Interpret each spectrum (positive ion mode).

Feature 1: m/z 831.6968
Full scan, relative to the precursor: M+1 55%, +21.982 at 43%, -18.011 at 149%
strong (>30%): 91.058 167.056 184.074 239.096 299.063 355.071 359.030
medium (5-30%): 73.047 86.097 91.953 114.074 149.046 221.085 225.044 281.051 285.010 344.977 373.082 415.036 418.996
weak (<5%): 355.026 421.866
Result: Reads as siloxane background ion. Retention 14.3 min. CE 27.5.

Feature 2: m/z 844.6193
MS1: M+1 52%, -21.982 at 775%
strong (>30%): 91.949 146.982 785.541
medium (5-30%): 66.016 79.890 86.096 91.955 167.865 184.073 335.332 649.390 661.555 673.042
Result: Likely the lipid PC O-40:5 (C48H88NO7P, [M+Na]+). Retention 14.3 min. CE 27.5.
Assigned peaks: 146.982 C2H5NaO4P+ | 86.096 C5H12N+

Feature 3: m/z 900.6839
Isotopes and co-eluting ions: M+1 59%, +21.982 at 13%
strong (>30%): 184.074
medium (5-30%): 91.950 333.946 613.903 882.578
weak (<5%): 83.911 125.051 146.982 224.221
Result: Likely the lipid PC O-46:8 (C54H94NO7P, [M+H]+). Retention 14.3 min. CE 27.5.
Assigned peaks: 184.074 C5H15NO4P+

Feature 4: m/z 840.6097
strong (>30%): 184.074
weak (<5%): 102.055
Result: Ion formula probably C45H88NNaO9P+. Another ion of the same compound would help confirm this. The spectrum may be mixed. Retention 14.4 min. CE 27.5.

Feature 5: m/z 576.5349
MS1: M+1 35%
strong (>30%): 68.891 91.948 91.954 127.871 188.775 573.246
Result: Reads as inorganic or metal-containing ion. Retention 14.4 min. CE 27.5.

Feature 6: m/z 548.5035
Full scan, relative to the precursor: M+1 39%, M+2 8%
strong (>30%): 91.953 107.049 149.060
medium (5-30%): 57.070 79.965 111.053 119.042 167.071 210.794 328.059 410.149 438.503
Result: [M+NH4]+ of C35H62O3; probably Irganox 1076, CCCCCCCCCCCCCCCCCCOC(=O)CCc1cc(C(C)(C)C)c(O)c(C(C)(C)C)c1 or a near isomer. Likely class: Fatty Acyls. Retention 14.4 min. CE 27.5.
Assigned peaks: 167.071 C9H11O3+ | 149.060 C9H9O2+ | 107.049 C7H7O+ | 57.070 C4H9+
Ranked candidates for C35H62O3 [M+NH4]+: hexacosyl 3-(4-hydroxyphenyl)propanoate, CCCCCCCCCCCCCCCCCCCCCCCCCCOC(=O)CCc1ccc(O)cc1 (0.26) | Irganox 1076, CCCCCCCCCCCCCCCCCCOC(=O)CCc1cc(C(C)(C)C)c(O)c(C(C)(C)C)c1 (0.19) | other (0.55)

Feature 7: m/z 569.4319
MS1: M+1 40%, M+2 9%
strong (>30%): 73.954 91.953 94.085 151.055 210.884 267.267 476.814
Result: Ion formula C35H62KO3+; adduct and structure open. Another ion of the same compound would help confirm this. Much of the strong signal is not assigned to this ion. Retention 14.4 min. CE 27.5.

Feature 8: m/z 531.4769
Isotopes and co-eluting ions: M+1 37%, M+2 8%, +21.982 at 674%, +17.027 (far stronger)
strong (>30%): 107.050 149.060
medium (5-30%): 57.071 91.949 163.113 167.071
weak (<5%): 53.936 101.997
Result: [M+H]+ of C35H62O3; probably Irganox 1076, CCCCCCCCCCCCCCCCCCOC(=O)CCc1cc(C(C)(C)C)c(O)c(C(C)(C)C)c1 or a near isomer. Likely class: Fatty Acyls. Retention 14.4 min. CE 27.5.
Assigned peaks: 167.071 C9H11O3+ | 163.113 C11H15O+ | 149.060 C9H9O2+ | 107.050 C7H7O+ | 57.071 C4H9+
Ranked candidates for C35H62O3 [M+H]+: Irganox 1076, CCCCCCCCCCCCCCCCCCOC(=O)CCc1cc(C(C)(C)C)c(O)c(C(C)(C)C)c1 (0.76) | octadecyl 3-[3,5-di(butan-2-yl)-4-hydroxyphenyl]propanoate, CCCCCCCCCCCCCCCCCCOC(=O)CCc1cc(C(C)CC)c(O)c(C(C)CC)c1 (0.04) | other (0.20)

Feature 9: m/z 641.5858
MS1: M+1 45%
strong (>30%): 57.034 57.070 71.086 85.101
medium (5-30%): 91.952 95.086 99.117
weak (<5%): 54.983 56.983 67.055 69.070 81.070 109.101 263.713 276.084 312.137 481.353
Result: Candidate ion formulas, none certain: C43H77O3+ (76% of fragment height). Top candidate: [M+H]+ of C43H76O3. If C43H77O3+: assigned ions: 99.117 C7H15+, 95.086 C7H11+, 85.101 C6H13+, 81.070 C6H9+, 71.086 C5H11+, 69.070 C5H9+, 67.055 C5H7+, 57.070 C4H9+, 57.034 C3H5O+. Retention 14.4 min. CE 27.5.

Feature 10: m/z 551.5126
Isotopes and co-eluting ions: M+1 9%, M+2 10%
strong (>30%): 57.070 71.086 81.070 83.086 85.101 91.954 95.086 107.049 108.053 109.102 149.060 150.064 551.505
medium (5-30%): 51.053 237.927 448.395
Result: Low-mass fragments fit 109.102 C8H13+, 95.086 C7H11+, 85.101 C6H13+, 83.086 C6H11+, 81.070 C6H9+, 71.086 C5H11+, 57.070 C4H9+. Retention 14.4 min. CE 27.5.

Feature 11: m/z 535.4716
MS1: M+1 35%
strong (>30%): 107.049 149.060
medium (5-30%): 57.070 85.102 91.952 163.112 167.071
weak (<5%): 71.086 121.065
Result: Candidate ion formulas, none certain: C34H63O4+ (79% of fragment height). If C34H63O4+: fragment formulas: 167.071 C9H11O3+, 163.112 C11H15O+, 149.060 C9H9O2+, 121.065 C8H9O+, 107.049 C7H7O+, 85.102 C6H13+, 71.086 C5H11+, 57.070 C4H9+. Retention 14.4 min. CE 27.5.

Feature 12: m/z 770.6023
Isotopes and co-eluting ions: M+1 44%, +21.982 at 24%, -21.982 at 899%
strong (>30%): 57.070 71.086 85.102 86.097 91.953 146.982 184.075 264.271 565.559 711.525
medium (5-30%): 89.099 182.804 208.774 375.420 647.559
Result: A weak lead: PC O-34:0, C42H86NO7P, [M+Na]+. Retention 14.4 min. CE 27.5.
Assigned peaks: 565.559 C37H73O3+ | 264.271 C18H34N+ | 146.982 C2H5NaO4P+ | 86.097 C5H12N+ | 85.102 C6H13+ | 71.086 C5H11+ | 57.070 C4H9+

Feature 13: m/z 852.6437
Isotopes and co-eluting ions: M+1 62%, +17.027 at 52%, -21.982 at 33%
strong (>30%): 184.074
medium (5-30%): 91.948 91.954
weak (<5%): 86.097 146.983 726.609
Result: Ion formula probably C49H91NO8P+. Retention 14.4 min. CE 27.5.
Assigned peaks: 184.074 C5H15NO4P+ | 86.097 C5H12N+

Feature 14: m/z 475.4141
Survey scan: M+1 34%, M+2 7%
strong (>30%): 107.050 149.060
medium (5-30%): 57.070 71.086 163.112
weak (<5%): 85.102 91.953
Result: [M+H]+ of C31H54O3; probably octadecyl 3-(3-tert-butyl-4-hydroxyphenyl)propanoate, CCCCCCCCCCCCCCCCCCOC(=O)CCc1ccc(O)c(C(C)(C)C)c1 or a near isomer. Likely class: Fatty Acyls. Retention 14.5 min. CE 27.5.
Assigned peaks: 163.112 C11H15O+ | 149.060 C9H9O2+ | 107.050 C7H7O+ | 85.102 C6H13+ | 71.086 C5H11+ | 57.070 C4H9+
Ranked candidates for C31H54O3 [M+H]+: octadecyl 3-(3-tert-butyl-4-hydroxyphenyl)propanoate, CCCCCCCCCCCCCCCCCCOC(=O)CCc1ccc(O)c(C(C)(C)C)c1 (0.71) | tetradecyl 3-(3,5-ditert-butyl-4-hydroxyphenyl)propanoate, CCCCCCCCCCCCCCOC(=O)CCc1cc(C(C)(C)C)c(O)c(C(C)(C)C)c1 (0.04) | other (0.25)

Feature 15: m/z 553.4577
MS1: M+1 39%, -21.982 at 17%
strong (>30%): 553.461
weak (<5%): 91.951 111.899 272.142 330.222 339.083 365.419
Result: Ion formula C35H62NaO3+; adduct and structure open. Another ion of the same compound would help confirm this. Retention 14.5 min. CE 27.5.

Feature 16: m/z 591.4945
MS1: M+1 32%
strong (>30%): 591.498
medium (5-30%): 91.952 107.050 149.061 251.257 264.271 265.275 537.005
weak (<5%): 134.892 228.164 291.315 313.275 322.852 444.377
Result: Ion formula C35H68NaO5+; adduct and structure open. This scan alone may not settle the call. Retention 14.5 min. CE 27.5.

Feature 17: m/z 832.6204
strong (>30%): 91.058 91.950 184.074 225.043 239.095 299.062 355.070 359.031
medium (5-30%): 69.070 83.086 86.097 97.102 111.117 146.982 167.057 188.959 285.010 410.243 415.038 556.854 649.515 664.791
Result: Reads as siloxane background ion. The spectrum may be mixed. Retention 14.5 min. CE 27.5.

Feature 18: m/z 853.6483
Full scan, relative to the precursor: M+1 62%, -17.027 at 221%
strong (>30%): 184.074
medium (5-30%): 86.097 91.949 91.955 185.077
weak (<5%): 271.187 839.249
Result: Ion formula probably C48H90N2O8P+. Another ion of the same compound would help confirm this. Retention 14.5 min. CE 27.5.
Assigned peaks: 184.074 C5H15NO4P+ | 86.097 C5H12N+

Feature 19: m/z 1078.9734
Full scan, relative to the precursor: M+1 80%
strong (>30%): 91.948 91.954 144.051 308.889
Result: Ion formula C70H128NO6+; adduct and structure open. Another ion of the same compound would help confirm this. Much of the strong signal is not assigned to this ion. Retention 14.5 min. CE 27.5.

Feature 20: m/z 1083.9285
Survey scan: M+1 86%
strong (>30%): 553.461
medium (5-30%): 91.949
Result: Ion formula probably C70H124NaO6+. Another ion of the same compound would help confirm this. Much of the strong signal is not assigned to this ion. Retention 14.5 min. CE 27.5.

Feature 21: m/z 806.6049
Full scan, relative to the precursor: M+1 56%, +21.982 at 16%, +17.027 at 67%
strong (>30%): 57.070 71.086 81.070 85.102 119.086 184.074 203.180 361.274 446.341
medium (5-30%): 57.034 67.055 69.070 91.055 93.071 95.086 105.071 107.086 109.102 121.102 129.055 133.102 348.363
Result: Ion formula probably C47H85NO7P+. Retention 14.5 min. CE 27.5.
Assigned peaks: 446.341 C24H49NO4P+ | 361.274 C23H37O3+ | 348.363 C24H46N+ | 203.180 C15H23+ | 184.074 C5H15NO4P+ | 133.102 C10H13+ | 129.055 C6H9O3+ | 121.102 C9H13+ | 119.086 C9H11+ | 109.102 C8H13+ | 107.086 C8H11+ | 105.071 C8H9+ | 95.086 C7H11+ | 93.071 C7H9+ | 91.055 C7H7+ | 85.102 C6H13+ | 81.070 C6H9+ | 71.086 C5H11+ | 69.070 C5H9+ | 67.055 C5H7+ | 57.070 C4H9+ | 57.034 C3H5O+

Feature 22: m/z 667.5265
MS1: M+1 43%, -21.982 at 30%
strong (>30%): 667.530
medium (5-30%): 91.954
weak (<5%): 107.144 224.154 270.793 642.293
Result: Reads as inorganic or metal-containing ion. This scan alone may not settle the call. Retention 14.5 min. CE 27.5.

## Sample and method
Organism: Mus musculus
Acquired on: Thermo Q Exactive Orbitrap
Sample: treatment: vehicle; material: blood plasma; medium: high-fat diet; sample source: Plasma; chromatography: Reversed phase; Thermo Acclaim C30 (150 x 2.1mm,3um); diet: HFD
Data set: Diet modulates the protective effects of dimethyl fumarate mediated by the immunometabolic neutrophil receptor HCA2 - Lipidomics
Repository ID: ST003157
